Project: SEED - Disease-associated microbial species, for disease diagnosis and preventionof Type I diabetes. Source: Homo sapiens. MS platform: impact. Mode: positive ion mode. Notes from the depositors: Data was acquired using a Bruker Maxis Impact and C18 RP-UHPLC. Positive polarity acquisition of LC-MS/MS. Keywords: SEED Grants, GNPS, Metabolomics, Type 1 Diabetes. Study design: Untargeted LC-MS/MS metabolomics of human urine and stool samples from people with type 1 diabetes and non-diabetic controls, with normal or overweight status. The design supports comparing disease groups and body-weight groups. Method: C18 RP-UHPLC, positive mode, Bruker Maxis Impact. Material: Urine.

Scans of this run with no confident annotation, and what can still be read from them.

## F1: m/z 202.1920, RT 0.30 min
72.0817	350	C4H10N+
84.0810	461	C5H10N+
84.9599	146
112.1119	274	C7H14N+
114.0915	999	C6H12NO+
129.1028	445	C6H13N2O+
130.1226	536	C7H16NO+
162.9939	277
163.9949	149
200.1299	172
Identity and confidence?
Ion formula probably C10H24N3O+.
Ranked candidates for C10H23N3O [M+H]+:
N-[4-(4-aminobutylamino)butyl]acetamide, CC(=O)NCCCCNCCCCN: 0.22
N-[3-(4-aminobutylamino)propyl]propanamide, CCC(=O)NCCCNCCCCN (in silico): 0.03
other: 0.75

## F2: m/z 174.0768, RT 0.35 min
70.0660	248	C4H8N+
82.0659	793	C5H8N+
84.0439	155	C4H6NO+
84.0805	163	C5H10N+
84.9601	149
93.0578	75
128.0708	999	C6H10NO2+
128.1086	98
131.0037	89
139.0193	122
Annotation?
C7H12NO4+; most likely C7H11NO4 as [M+H]+. No structure assigned.

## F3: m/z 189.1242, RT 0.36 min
70.0675	97
72.0800	183	C4H10N+
84.0437	259	C4H6NO+
84.0810	999	C5H10N+
84.9615	128
115.0500	120	C4H7N2O2+
116.0709	121	C5H10NO2+
130.0505	235	C5H8NO3+
130.0875	110	C6H12NO2+
137.0426	205
Best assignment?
C8H17N2O3+; most likely C8H16N2O3 as [M+H]+. No structure assigned. Likely class: Carboxylic acids and derivatives.
Ranked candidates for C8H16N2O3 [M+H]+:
N-alpha-acetyllysine, CC(=O)NC(CCCCN)C(=O)O: 0.14
other: 0.86

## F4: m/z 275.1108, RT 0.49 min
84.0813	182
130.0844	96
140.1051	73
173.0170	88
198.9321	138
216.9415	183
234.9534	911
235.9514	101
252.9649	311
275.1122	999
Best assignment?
Low-mass fragments fit 84.0813 C5H10N+.

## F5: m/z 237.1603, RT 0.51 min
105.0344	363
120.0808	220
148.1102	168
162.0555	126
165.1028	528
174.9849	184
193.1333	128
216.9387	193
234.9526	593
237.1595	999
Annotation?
Ion formula probably C13H21N2O2+.

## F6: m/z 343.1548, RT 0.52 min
84.0807	92
105.0334	999	C7H5O+
106.0390	89
116.0709	92
136.0757	113
163.0762	975	C10H11O2+
164.0778	148
238.0077	96
256.0122	87
301.9948	143
Annotation?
Tentatively Di(propylene glycol) dibenzoate, CC(COCC(C)OC(=O)c1ccccc1)OC(=O)c1ccccc1 or a related isomer (C20H22O5, [M+H]+). Likely class: Benzene and substituted derivatives.
Ranked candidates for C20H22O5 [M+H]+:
Di(propylene glycol) dibenzoate, CC(COCC(C)OC(=O)c1ccccc1)OC(=O)c1ccccc1: 0.44
2-(2-benzoyloxypropoxy)propyl benzoate, CC(COC(=O)c1ccccc1)OCC(C)OC(=O)c1ccccc1: 0.24
3-(3-benzoyloxypropoxy)propyl benzoate, O=C(OCCCOCCCOC(=O)c1ccccc1)c1ccccc1: 0.12
3-(2-benzoyloxypropoxy)propyl benzoate, CC(COCCCOC(=O)c1ccccc1)OC(=O)c1ccccc1: 0.04
other: 0.16

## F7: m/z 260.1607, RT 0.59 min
83.0604	220	C4H7N2+
84.0444	745	C4H6NO+
86.0969	558	C5H12N+
132.1008	298	C6H14NO2+
168.1388	271	C10H18NO+
197.1299	223	C10H17N2O2+
214.1446	253
234.9522	999
242.1504	218	C11H20N3O3+
252.9605	315
Identity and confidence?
C11H22N3O4+; most likely C11H21N3O4 as [M+H]+. No structure assigned. A better scan would help confirm this.

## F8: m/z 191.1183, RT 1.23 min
84.9567	66
130.0649	999	C9H8N+
131.0705	121
132.0816	108	C9H10N+
137.0433	55
143.0746	62
166.0649	98
Annotation?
Ion formula probably C11H15N2O+.

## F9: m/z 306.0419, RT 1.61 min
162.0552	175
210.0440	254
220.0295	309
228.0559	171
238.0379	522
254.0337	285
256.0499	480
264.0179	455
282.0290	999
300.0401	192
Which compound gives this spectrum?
Reads as metal adduct ion.

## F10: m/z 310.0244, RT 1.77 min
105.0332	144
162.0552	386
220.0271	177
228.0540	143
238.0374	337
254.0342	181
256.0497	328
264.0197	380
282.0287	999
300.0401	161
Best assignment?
Mass differences fit CO to 282.0287, CH2O2 to 264.0197. Ranked ion formulas (unconfirmed): C11H14KNO5P+ 0.09.

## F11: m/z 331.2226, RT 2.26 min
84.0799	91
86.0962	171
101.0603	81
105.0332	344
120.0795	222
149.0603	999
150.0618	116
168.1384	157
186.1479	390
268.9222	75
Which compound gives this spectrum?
Ranked ion formulas (unconfirmed): C16H31N2O5+ 0.68. The first would be C16H30N2O5 as [M+H]+. Assuming C16H31N2O5+: fragments: 186.1479 C10H20NO2+, 168.1384 C10H18NO+, 149.0603 C9H9O2+, 120.0795 C8H10N+, 105.0332 C7H5O+, 101.0603 C5H9O2+, 86.0962 C5H12N+, 84.0799 C5H10N+.

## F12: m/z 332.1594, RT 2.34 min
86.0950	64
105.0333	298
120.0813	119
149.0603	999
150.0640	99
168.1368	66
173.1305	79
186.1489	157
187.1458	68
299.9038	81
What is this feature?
Ranked ion formulas (unconfirmed): C17H22N3O4+ 0.50. The first would be C17H21N3O4 as [M+H]+. Assuming C17H22N3O4+: fragment formulas: 173.1305 C8H17N2O2+, 168.1368 C10H18NO+, 149.0603 C9H9O2+, 120.0813 C8H10N+, 105.0333 C7H5O+, 86.0950 C5H12N+.

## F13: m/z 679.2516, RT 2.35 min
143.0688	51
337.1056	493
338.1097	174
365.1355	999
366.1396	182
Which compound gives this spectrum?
Ranked ion formulas (unconfirmed): C40H39O10+ 0.14.

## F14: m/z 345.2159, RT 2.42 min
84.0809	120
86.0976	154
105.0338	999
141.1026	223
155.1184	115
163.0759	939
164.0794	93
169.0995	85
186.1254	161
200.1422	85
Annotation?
Low-mass fragments fit 86.0976 C5H12N+, 84.0809 C5H10N+. Ranked ion formulas (unconfirmed): C20H29N2O3+ 0.17.

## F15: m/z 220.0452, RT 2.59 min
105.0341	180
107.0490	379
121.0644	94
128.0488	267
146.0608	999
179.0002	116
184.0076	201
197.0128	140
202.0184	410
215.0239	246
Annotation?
Reads as calcium adduct ion (CaC10H14NS+).

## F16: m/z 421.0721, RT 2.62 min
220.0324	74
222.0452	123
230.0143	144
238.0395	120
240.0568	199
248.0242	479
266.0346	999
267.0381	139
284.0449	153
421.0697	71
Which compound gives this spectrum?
Ranked ion formulas (unconfirmed): C18H17N2O8S+ 0.09.

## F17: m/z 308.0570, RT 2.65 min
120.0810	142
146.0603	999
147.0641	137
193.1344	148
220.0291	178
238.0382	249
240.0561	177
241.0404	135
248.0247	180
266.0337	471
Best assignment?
Reads as calcium adduct ion (CaC13H16O6+).

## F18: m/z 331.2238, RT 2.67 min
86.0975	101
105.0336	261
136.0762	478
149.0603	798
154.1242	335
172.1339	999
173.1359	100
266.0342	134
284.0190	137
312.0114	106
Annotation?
Low-mass fragments fit 86.0975 C5H12N+. Ranked ion formulas (unconfirmed): C16H31N2O5+ 0.24.

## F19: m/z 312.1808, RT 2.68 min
103.0539	48	C8H7+
105.0336	375	C7H5O+
120.0807	221	C8H10N+
149.0604	999	C9H9O2+
158.0937	46
175.1201	70
187.1452	76
223.0317	58
266.0330	82
284.0186	49
Annotation?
Ion formula probably C16H26NO5+. Another ion of the same compound would help confirm this.

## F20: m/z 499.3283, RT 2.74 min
112.1127	319	C7H14N+
129.1393	277	C7H17N2+
205.1343	117	C12H17N2O+
206.1183	461	C12H16NO2+
207.1214	73
277.1911	201	C16H25N2O2+
351.2760	67
425.2479	75	C25H33N2O4+
482.3019	111	C28H40N3O4+
499.3285	999	precursor
Identity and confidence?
Tentatively O=C(CCc1ccccc1O)NCCCNCCCCNCCCNC(=O)CCc1ccccc1O or a related isomer (C28H42N4O4, [M+H]+).
Ranked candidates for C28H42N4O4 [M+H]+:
O=C(CCc1ccccc1O)NCCCNCCCCNCCCNC(=O)CCc1ccccc1O: 0.17
NCCCNCCCCN(CCCNC(=O)CCc1ccc(O)cc1)C(=O)CCc1ccc(O)cc1 (in silico): 0.07
O=C(CCc1ccc(O)cc1)NCCCNCCCCNCCCNC(=O)CCc1ccc(O)cc1: 0.04
other: 0.72

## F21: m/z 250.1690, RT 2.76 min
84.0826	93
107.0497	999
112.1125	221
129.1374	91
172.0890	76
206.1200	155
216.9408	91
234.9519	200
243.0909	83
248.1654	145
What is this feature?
Low-mass fragments fit 129.1374 C7H17N2+, 112.1125 C7H14N+, 84.0826 C5H10N+.

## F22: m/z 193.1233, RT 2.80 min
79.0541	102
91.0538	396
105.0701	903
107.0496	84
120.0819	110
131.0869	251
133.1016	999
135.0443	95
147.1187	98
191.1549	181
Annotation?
Mass differences fit C2H4O2 to 133.1016. Ranked ion formulas (unconfirmed): C12H17O2+ 0.81. Assuming C12H17O2+: peaks explained: 147.1187 C11H15+, 135.0443 C8H7O2+, 133.1016 C10H13+, 131.0869 C10H11+, 107.0496 C7H7O+, 105.0701 C8H9+, 91.0538 C7H7+, 79.0541 C6H7+.

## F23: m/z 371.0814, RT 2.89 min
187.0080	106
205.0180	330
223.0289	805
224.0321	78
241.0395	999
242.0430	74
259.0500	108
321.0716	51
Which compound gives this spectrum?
Ranked ion formulas (unconfirmed): C17H15N4O4S+ 0.18.

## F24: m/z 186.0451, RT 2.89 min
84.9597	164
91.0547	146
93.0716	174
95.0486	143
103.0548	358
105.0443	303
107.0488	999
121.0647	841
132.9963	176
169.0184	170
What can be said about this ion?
Mass differences fit NH3 to 169.0184. Ranked ion formulas (unconfirmed): C8H9KN3+ 0.36.

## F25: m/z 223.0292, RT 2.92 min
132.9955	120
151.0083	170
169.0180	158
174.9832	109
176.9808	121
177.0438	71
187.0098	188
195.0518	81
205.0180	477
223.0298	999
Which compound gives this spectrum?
Mass differences fit H2O to 205.0180, 2 H2O to 187.0098.

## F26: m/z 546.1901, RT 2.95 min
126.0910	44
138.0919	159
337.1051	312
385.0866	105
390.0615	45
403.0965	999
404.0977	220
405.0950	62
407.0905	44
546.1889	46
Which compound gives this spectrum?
Ranked ion formulas (unconfirmed): C26H32N3O8S+ 0.14.

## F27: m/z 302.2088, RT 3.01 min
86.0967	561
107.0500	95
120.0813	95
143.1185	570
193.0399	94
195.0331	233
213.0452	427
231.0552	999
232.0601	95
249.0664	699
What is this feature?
Low-mass fragments fit 86.0967 C5H12N+.

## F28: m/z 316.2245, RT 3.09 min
86.0972	151	C5H12N+
105.0340	412	C7H5O+
149.0606	999	C9H9O2+
150.0643	147
157.1352	75	C8H17N2O+
159.0939	47
217.0750	85
235.0855	51
Best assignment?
C15H30N3O4+; most likely C15H29N3O4 as [M+H]+. No structure assigned. A better scan would help confirm this.
Ranked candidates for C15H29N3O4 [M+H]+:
Ala-Leu-Leu, CC(C)CC(NC(=O)C(CC(C)C)NC(=O)C(C)N)C(=O)O: 0.10
Ala-Leu-Ile, CCC(C)C(NC(=O)C(CC(C)C)NC(=O)C(C)N)C(=O)O: 0.04
Ala-Ile-Ile, CCC(C)C(NC(=O)C(NC(=O)C(C)N)C(C)CC)C(=O)O: 0.03
Ala-Ile-Leu, CCC(C)C(NC(=O)C(C)N)C(=O)NC(CC(C)C)C(=O)O: 0.03
other: 0.80

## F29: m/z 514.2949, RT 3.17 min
98.0967	243	C6H12N+
144.1025	852	C7H14NO2+
205.1350	226	C12H17N2O+
206.1189	999	C12H16NO2+
277.1933	394
348.2304	216
366.2393	244
425.2465	155	C25H33N2O4+
468.2850	199	C27H38N3O4+
514.2937	530	precursor
What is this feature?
Ion formula probably C28H40N3O6+.

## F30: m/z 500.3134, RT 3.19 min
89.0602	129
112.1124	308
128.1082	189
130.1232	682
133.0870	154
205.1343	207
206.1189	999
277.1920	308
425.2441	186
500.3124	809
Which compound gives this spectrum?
Ranked ion formulas (unconfirmed): C26H47NO6P+ 0.81. The first would be C26H46NO6P as [M+H]+. Assuming C26H47NO6P+: fragments: 425.2441 C23H38O5P+, 277.1920 C14H30O3P+, 206.1189 C12H16NO2+, 130.1232 C7H16NO+, 128.1082 C7H14NO+, 112.1124 C7H14N+.
